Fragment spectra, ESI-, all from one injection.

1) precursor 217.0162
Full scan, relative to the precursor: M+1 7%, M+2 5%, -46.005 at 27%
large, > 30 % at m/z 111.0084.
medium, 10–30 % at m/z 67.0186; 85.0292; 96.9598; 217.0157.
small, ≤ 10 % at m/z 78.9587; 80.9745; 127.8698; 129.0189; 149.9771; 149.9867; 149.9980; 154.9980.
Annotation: No formula scored well. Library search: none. tR 119 s. Collision energy 35.

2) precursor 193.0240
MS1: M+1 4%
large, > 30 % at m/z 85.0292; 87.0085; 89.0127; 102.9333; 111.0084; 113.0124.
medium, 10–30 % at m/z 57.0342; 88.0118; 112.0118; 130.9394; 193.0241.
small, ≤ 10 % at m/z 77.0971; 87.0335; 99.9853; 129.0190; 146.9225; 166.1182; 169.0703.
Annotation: No formula scored well. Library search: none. tR 121 s. Collision energy 35.

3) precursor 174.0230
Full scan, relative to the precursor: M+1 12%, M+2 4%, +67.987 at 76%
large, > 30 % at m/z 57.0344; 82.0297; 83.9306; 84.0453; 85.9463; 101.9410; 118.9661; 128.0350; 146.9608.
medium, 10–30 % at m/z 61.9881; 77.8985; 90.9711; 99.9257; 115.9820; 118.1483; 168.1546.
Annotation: Reads as inorganic or metal-containing ion. (p = 0.80). tR 171 s. Collision energy 35.

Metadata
Sample origin: Homo sapiens
Mass spectrometer: Thermo Fusion Tribrid Orbitrap
Material: colon biopsy
Treatment: before FMT-AID
Clinical group: ulcerative colitis
Sample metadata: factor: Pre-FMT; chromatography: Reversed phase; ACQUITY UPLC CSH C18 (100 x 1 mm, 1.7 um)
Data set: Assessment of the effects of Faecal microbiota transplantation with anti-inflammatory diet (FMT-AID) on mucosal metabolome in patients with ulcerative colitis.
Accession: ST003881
